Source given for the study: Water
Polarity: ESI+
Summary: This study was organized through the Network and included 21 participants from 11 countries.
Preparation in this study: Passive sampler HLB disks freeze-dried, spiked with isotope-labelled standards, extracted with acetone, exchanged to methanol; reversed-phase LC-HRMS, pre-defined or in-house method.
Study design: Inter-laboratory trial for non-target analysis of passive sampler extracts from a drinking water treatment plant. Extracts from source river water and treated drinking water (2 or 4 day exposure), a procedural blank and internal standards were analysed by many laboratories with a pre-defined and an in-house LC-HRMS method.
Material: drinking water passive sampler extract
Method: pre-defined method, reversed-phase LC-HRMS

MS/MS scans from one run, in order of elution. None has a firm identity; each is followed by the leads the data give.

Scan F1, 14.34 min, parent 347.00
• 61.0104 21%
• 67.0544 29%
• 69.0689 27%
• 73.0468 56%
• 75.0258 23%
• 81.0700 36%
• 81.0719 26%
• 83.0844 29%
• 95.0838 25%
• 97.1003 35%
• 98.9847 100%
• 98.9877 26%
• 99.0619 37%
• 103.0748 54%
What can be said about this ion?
Low-mass fragments fit 81.0700 C6H9+, 67.0544 C5H7+.

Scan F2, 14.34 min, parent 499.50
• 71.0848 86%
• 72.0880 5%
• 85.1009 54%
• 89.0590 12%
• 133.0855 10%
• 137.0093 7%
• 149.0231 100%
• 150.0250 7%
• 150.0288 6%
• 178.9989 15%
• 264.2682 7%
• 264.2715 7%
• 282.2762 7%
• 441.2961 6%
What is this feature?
Low-mass fragments fit 149.0231 C8H5O3+, 85.1009 C6H13+.

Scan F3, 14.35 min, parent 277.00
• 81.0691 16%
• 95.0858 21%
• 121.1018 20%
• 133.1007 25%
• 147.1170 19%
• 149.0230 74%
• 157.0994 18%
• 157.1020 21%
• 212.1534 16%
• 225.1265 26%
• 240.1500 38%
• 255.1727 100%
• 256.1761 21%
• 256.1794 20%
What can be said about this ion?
Low-mass fragments fit 149.0230 C8H5O3+.

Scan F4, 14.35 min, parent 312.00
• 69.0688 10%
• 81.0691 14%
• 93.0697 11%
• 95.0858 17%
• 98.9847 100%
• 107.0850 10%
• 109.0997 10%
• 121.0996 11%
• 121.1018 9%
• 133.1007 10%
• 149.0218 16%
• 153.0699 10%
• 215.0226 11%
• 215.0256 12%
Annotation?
Low-mass fragments fit 95.0858 C7H11+, 93.0697 C7H9+.

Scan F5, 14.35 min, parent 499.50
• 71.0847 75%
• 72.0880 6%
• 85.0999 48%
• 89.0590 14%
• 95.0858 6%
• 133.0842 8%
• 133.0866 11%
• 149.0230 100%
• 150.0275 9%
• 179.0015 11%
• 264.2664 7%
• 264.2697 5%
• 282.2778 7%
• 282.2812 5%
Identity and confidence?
Low-mass fragments fit 149.0230 C8H5O3+, 95.0858 C7H11+.

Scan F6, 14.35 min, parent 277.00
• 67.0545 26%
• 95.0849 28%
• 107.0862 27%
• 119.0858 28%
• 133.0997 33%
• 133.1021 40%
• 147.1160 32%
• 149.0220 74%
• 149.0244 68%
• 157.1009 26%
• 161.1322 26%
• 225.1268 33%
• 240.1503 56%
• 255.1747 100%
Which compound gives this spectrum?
Low-mass fragments fit 67.0545 C5H7+.

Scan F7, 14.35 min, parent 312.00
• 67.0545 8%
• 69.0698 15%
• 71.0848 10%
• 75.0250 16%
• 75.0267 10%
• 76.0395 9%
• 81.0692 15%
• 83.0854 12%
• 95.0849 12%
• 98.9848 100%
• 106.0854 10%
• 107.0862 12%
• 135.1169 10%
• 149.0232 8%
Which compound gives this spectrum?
Low-mass fragments fit 83.0854 C6H11+, 76.0395 C2H6NO2+, 69.0698 C5H9+.

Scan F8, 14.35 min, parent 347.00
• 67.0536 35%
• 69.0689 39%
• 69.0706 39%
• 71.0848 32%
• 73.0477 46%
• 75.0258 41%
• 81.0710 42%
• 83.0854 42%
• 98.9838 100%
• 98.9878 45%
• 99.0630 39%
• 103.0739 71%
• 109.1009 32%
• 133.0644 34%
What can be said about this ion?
Low-mass fragments fit 109.1009 C8H13+, 83.0854 C6H11+.

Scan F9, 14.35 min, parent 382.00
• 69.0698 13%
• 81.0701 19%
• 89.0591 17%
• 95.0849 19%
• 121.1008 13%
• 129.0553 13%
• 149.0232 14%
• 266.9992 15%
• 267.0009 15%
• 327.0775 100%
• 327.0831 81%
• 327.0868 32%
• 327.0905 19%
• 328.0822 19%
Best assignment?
Likely metal adduct ion. This scan alone may not settle the call.

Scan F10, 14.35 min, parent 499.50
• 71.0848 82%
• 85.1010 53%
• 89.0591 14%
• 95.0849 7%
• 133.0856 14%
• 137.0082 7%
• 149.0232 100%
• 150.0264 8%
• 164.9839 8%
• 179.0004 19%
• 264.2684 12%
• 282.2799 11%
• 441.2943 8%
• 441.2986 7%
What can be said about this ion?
Low-mass fragments fit 149.0232 C8H5O3+, 85.1010 C6H13+.

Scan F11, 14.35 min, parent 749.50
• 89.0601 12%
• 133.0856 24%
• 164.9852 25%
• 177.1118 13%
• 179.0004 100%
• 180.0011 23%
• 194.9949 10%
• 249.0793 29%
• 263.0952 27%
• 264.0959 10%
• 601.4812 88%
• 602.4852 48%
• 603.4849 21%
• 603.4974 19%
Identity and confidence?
Low-mass fragments fit 89.0601 C4H9O2+.

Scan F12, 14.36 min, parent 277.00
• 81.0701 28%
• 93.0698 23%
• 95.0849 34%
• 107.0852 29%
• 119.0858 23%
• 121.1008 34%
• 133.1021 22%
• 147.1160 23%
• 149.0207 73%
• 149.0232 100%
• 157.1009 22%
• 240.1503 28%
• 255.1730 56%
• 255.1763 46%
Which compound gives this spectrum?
Low-mass fragments fit 149.0232 C8H5O3+, 93.0698 C7H9+.

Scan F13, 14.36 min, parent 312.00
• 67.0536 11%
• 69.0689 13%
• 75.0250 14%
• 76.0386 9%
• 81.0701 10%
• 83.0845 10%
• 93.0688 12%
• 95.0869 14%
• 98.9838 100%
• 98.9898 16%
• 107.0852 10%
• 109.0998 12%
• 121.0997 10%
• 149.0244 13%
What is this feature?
Low-mass fragments fit 107.0852 C8H11+, 81.0701 C6H9+.

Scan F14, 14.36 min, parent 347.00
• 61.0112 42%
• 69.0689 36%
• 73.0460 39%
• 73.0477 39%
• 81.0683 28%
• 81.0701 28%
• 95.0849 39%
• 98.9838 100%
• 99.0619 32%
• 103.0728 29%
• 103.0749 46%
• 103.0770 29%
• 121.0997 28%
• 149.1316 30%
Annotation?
Low-mass fragments fit 81.0701 C6H9+.

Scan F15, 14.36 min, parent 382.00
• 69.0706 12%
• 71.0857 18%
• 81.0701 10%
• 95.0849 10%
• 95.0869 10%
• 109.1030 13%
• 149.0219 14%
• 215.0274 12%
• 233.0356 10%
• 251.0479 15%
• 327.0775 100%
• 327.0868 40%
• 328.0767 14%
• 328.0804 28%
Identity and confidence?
Low-mass fragments fit 81.0701 C6H9+, 71.0857 C5H11+.

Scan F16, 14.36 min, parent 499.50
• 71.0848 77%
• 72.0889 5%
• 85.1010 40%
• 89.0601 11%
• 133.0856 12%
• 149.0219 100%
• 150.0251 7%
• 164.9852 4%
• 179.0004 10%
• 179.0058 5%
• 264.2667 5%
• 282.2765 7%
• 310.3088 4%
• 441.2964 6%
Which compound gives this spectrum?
Low-mass fragments fit 89.0601 C4H9O2+, 85.1010 C6H13+.

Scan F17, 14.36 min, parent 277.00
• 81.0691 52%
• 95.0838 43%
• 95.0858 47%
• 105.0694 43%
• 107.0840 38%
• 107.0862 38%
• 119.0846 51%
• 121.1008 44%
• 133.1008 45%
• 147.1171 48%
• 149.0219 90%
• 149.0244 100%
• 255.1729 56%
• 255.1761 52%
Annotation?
Unknown.

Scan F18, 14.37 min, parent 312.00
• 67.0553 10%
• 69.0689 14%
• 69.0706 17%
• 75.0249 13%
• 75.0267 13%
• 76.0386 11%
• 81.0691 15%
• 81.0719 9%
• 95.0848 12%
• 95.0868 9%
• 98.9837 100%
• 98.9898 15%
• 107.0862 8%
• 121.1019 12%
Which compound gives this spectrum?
Unknown.

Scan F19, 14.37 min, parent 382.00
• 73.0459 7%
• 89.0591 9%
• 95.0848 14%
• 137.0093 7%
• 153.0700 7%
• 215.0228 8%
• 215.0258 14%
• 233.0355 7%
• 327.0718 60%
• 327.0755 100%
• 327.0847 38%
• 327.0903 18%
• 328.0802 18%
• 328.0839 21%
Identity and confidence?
No annotation.

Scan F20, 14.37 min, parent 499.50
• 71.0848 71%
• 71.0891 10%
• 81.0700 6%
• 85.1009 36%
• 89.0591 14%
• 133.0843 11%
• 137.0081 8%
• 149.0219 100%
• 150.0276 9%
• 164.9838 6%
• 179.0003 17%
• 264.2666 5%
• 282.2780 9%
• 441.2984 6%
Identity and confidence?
Low-mass fragments fit 85.1009 C6H13+, 81.0700 C6H9+.

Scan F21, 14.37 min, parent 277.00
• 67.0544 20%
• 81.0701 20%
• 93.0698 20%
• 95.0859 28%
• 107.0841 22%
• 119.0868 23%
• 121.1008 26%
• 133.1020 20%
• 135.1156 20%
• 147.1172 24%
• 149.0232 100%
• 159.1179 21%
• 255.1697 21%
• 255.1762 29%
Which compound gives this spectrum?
Low-mass fragments fit 149.0232 C8H5O3+, 93.0698 C7H9+, 67.0544 C5H7+.

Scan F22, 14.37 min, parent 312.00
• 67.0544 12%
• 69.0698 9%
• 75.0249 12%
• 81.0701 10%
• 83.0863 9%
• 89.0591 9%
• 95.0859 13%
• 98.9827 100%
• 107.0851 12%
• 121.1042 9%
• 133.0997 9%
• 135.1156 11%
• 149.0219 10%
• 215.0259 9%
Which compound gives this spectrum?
Low-mass fragments fit 107.0851 C8H11+, 95.0859 C7H11+, 67.0544 C5H7+.

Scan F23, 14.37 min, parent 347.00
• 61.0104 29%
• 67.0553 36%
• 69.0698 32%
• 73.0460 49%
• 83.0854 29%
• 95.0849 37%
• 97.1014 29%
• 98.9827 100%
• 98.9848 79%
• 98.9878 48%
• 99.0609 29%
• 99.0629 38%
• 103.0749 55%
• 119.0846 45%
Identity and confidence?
Low-mass fragments fit 97.1014 C7H13+, 83.0854 C6H11+, 69.0698 C5H9+.

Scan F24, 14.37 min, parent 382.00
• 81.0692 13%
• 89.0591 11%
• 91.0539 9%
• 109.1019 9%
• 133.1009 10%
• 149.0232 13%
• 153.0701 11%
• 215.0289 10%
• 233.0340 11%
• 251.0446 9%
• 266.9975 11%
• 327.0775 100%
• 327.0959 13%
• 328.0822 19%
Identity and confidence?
Low-mass fragments fit 149.0232 C8H5O3+, 91.0539 C7H7+.

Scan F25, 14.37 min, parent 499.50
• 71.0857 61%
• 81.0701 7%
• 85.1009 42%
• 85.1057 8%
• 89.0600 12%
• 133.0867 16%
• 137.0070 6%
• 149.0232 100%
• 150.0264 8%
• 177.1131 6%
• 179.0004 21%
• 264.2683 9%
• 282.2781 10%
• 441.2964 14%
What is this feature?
Low-mass fragments fit 149.0232 C8H5O3+, 85.1009 C6H13+, 71.0857 C5H11+.

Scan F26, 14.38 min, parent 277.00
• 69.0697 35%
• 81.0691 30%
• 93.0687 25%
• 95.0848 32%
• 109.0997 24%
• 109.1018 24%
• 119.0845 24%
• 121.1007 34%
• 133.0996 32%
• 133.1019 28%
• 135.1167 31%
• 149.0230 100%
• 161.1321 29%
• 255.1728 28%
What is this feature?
Low-mass fragments fit 149.0230 C8H5O3+, 69.0697 C5H9+.

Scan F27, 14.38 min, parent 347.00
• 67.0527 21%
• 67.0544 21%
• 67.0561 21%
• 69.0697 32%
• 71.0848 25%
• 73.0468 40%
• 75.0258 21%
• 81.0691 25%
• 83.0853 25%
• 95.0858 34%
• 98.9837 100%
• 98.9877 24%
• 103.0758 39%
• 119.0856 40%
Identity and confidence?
Low-mass fragments fit 119.0856 C9H11+, 103.0758 C5H11O2+, 95.0858 C7H11+.

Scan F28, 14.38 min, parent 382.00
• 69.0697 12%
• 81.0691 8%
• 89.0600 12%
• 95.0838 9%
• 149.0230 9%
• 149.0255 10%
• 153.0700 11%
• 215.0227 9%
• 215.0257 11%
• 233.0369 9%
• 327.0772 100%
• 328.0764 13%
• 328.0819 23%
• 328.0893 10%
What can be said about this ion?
Low-mass fragments fit 149.0230 C8H5O3+, 89.0600 C4H9O2+, 69.0697 C5H9+.

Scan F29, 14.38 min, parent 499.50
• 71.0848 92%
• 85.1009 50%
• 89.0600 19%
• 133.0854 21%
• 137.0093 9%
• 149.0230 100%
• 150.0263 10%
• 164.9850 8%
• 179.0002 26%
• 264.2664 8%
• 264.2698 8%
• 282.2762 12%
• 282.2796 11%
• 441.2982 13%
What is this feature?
Low-mass fragments fit 149.0230 C8H5O3+, 89.0600 C4H9O2+, 85.1009 C6H13+.
